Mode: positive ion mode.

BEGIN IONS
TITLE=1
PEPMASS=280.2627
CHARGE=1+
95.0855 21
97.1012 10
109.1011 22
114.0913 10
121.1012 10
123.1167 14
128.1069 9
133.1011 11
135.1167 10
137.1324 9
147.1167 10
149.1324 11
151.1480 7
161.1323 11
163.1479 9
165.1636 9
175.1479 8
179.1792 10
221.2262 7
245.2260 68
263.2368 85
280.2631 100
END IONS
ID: Likely the lipid FA 18:2 amide (C18H33NO, [M+H]+). Confidence 0.72. Retention 12.6 min.
Peak formulas, by exact mass: 95.0855 = C7H11+; 97.1012 = C7H13+; 109.1011 = C8H13+; 114.0913 = C6H12NO+; 121.1012 = C9H13+; 123.1167 = C9H15+; 128.1069 = C7H14NO+; 133.1011 = C10H13+; 135.1167 = C10H15+; 137.1324 = C10H17+; 147.1167 = C11H15+; 149.1324 = C11H17+; 151.1480 = C11H19+; 163.1479 = C12H19+; 165.1636 = C12H21+; 179.1792 = C13H23+; 221.2262 = C16H29+ (loss of C2H5NO); 245.2260 = C18H29+ (loss of H2O + NH3); 263.2368 = C18H31O+ (loss of NH3); 280.2631 = C18H34NO+ (precursor)

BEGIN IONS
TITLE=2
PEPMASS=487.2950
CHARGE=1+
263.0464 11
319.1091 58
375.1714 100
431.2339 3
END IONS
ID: Tentatively CC(C)(C)c1cc2c(c(C(C)(C)C)c1)OP(=O)(O)Oc1c(cc(C(C)(C)C)cc1C(C)(C)C)C2 (C29H43O4P, [M+H]+). Confidence 0.54. Retention 12.9 min.
Candidates for C29H43O4P [M+H]+, with the chance of each: CC(C)(C)c1cc2c(c(C(C)(C)C)c1)OP(=O)(O)Oc1c(cc(C(C)(C)C)cc1C(C)(C)C)C2: 54%; CC(C)(C)c1ccc2c(C(C)(C)C)c1Cc1c(C(C)(C)C)ccc(c1C(C)(C)C)OP(=O)(O)O2: 4%; COP1(=O)Oc2c(cc(C(C)(C)C)cc2C(C)(C)C)-c2cc(C(C)(C)C)cc(C(C)(C)C)c2O1: 4%; CC(C)(C)c1cc2c(c(C(C)(C)C)c1)Cc1c(cc(C(C)(C)C)cc1C(C)(C)C)OP(=O)(O)O2: 4%; something else: 34%
Peak formulas, by exact mass: 263.0464 = C13H12O4P+; 319.1091 = C17H20O4P+; 375.1714 = C21H28O4P+

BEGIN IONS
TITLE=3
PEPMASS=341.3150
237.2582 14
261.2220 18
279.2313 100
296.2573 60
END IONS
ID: Tentative composition C20H41N2O2+. A better scan would help confirm this. Retention 13.1 min.

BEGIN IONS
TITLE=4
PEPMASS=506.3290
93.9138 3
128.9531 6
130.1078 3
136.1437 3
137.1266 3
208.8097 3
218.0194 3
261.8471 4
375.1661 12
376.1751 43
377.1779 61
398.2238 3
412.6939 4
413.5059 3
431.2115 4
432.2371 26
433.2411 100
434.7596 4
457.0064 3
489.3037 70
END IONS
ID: Tentative composition C29H47NO4P+. The selected precursor is its M+2 isotope peak. Retention 13.1 min.

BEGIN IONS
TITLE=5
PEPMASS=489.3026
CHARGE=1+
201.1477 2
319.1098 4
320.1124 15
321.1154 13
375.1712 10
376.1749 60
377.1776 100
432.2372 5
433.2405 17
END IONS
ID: Tentative composition C29H44O4P+. The selected precursor is its M+2 isotope peak. Retention 13.1 min.

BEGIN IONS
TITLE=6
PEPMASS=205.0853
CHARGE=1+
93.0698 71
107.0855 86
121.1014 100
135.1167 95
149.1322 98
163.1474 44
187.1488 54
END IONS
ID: The ion is C12H13O3+. Retention 13.2 min.

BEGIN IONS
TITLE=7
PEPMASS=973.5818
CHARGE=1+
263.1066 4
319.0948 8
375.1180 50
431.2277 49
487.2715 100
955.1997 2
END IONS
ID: Tentative composition C58H87O8P2+. A better scan would help confirm this. Confidence 0.82. Retention 13.2 min.
Candidates for C29H43O4P [2M+H]+, with the chance of each: CC(C)(C)c1cc2c(c(C(C)(C)C)c1)OP(=O)(O)Oc1c(cc(C(C)(C)C)cc1C(C)(C)C)C2: 30%; something else: 70%
Peak formulas, by exact mass: 487.2715 = C25H45O5P2+

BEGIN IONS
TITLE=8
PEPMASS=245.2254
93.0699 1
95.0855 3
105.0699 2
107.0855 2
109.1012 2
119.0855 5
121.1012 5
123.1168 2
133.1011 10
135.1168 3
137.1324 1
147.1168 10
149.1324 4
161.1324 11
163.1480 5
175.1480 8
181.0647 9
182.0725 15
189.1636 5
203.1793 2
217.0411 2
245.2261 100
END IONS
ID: The ion is C18H29+. Confidence 1.00. Retention 13.3 min.
Candidates for C18H30O [M+H-H2O]+, with the chance of each: octadeca-7,9,12,15-tetraen-6-ol, CCC=CCC=CCC=CC=CC(O)CCCCC: 6%; octadeca-6,10,12,15-tetraen-9-ol, CCC=CCC=CC=CC(O)CC=CCCCCC: 6%; octadeca-4,6,9,12-tetraen-3-ol, CCCCCC=CCC=CCC=CC=CC(O)CC: 4%; something else: 84%
Peak formulas, by exact mass: 93.0699 = C7H9+; 95.0855 = C7H11+; 105.0699 = C8H9+; 107.0855 = C8H11+; 109.1012 = C8H13+; 119.0855 = C9H11+; 121.1012 = C9H13+; 123.1168 = C9H15+; 133.1011 = C10H13+; 135.1168 = C10H15+; 137.1324 = C10H17+; 147.1168 = C11H15+ (loss of C7H14); 149.1324 = C11H17+ (loss of C7H12); 161.1324 = C12H17+ (loss of C6H12); 163.1480 = C12H19+ (loss of C6H10); 175.1480 = C13H19+ (loss of C5H10); 189.1636 = C14H21+ (loss of C4H8); 203.1793 = C15H23+ (loss of C3H6); 245.2261 = C18H29+ (precursor)

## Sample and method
Organism or sample type: Mus musculus
Instrument: LTQ Orbitrap Velos
Study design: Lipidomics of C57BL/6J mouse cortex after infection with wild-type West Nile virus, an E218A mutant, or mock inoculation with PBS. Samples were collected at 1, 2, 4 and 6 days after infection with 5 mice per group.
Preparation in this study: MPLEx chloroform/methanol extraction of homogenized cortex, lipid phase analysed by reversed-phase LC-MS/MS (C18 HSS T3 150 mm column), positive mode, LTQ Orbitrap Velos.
Strain: C57BL/6J
Extract: MPLEx chloroform/methanol, lipid phase
Method: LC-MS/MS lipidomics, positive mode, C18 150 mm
Treatment: West Nile virus E218A mutant
Time: 6 days
Material: brain cortex
Dataset: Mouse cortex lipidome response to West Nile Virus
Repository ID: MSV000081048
